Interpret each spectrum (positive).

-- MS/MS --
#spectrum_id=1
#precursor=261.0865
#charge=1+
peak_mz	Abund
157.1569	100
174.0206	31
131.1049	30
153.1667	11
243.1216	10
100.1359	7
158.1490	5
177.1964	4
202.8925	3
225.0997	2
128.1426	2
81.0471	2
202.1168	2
Composition C8H18N2NaO4S+; not identified further. A better scan would help confirm this. Much of the strong signal is not assigned to this ion. RT = 1.8 min

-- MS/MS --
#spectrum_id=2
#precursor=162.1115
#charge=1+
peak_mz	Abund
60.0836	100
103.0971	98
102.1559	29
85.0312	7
Best ion formula, uncertain: C7H16NO3+. A better scan would help confirm this. Much of the strong signal is not assigned to this ion. RT = 1.9 min

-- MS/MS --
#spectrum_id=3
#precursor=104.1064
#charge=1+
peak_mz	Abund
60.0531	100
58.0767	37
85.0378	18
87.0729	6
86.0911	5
Composition C5H14NO+; not identified further. A better scan would help confirm this. Much of the strong signal is not assigned to this ion. RT = 1.9 min

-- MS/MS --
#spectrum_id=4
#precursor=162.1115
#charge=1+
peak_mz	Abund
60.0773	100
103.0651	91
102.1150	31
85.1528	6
Best ion formula, uncertain: C7H16NO3+. A better scan would help confirm this. Much of the strong signal is not assigned to this ion. RT = 1.9 min

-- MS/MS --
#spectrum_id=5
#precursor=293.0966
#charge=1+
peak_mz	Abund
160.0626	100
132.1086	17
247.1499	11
Likely EDTA, O=C(O)CN(CCN(CC(=O)O)CC(=O)O)CC(=O)O (C10H16N2O8, [M+H]+). A better scan would help confirm this. RT = 2.0 min.
Candidates for C10H16N2O8 [M+H]+, with the chance of each: EDTA, O=C(O)CN(CCN(CC(=O)O)CC(=O)O)CC(=O)O (0.73) | not listed (0.27)

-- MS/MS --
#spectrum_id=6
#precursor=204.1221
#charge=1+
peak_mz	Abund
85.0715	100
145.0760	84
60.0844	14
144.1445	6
Composition C9H18NO4+; not identified further. A better scan would help confirm this. Much of the strong signal is not assigned to this ion. RT = 2.0 min

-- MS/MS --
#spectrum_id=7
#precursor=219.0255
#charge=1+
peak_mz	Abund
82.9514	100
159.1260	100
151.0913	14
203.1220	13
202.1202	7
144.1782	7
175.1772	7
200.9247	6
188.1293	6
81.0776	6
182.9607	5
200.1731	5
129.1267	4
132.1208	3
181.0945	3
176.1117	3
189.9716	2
Likely inorganic or metal-containing ion. A better scan would help confirm this. RT = 2.0 min

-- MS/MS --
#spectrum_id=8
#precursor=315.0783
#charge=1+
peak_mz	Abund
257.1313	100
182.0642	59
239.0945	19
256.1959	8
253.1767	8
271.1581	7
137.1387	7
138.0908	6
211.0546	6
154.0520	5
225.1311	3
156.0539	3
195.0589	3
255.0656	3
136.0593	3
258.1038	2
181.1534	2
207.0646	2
Best ion formula, uncertain: C10H16N2NaO8+. A better scan would help confirm this. Much of the strong signal is not assigned to this ion. RT = 2.1 min

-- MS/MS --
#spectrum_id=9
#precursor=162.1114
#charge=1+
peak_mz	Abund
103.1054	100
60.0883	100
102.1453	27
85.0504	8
Best ion formula, uncertain: C7H16NO3+. A better scan would help confirm this. Much of the strong signal is not assigned to this ion. RT = 2.1 min

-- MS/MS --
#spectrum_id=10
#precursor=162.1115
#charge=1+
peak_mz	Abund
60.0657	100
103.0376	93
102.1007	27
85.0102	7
Best ion formula, uncertain: C7H16NO3+. A better scan would help confirm this. Much of the strong signal is not assigned to this ion. RT = 2.1 min

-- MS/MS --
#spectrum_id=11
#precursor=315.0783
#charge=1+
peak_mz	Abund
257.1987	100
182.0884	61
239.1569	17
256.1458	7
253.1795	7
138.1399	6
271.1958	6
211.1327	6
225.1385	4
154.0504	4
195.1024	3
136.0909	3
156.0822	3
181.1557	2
Best ion formula, uncertain: C10H16N2NaO8+. A better scan would help confirm this. Much of the strong signal is not assigned to this ion. RT = 2.6 min

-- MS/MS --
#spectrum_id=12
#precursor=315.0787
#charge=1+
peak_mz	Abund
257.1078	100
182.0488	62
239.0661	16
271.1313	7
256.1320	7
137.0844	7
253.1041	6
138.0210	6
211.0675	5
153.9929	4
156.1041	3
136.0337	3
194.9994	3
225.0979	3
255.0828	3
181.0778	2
Best ion formula, uncertain: C10H16N2NaO8+. Much of the strong signal is not assigned to this ion. RT = 3.5 min

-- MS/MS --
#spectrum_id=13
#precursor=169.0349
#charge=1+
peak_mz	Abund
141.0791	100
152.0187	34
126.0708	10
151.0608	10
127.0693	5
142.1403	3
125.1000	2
Best ion formula, uncertain: C5H5N4O3+. A better scan would help confirm this. Much of the strong signal is not assigned to this ion. RT = 3.8 min

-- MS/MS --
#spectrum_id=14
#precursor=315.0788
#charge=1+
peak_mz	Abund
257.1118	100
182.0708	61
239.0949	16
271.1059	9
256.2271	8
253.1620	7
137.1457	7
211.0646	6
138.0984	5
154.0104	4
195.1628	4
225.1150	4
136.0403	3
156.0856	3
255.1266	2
Composition C10H16N2NaO8+; not identified further. A better scan would help confirm this. Much of the strong signal is not assigned to this ion. RT = 4.4 min

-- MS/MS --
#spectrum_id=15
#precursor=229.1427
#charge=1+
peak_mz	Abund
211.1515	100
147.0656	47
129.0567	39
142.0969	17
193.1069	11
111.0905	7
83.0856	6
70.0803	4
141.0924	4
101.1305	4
Composition C12H21O4+; not identified further. A better scan would help confirm this. Much of the strong signal is not assigned to this ion. RT = 4.9 min

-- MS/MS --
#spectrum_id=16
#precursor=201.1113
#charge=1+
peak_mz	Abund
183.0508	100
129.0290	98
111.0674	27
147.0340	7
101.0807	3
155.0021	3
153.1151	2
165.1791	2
Best ion formula, uncertain: C10H17O4+. A better scan would help confirm this. Much of the strong signal is not assigned to this ion. RT = 5.2 min

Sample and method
Acquired on: LTQ Orbitrap Velos (Thermo Scientific)
Run type: pooled QC
Dataset: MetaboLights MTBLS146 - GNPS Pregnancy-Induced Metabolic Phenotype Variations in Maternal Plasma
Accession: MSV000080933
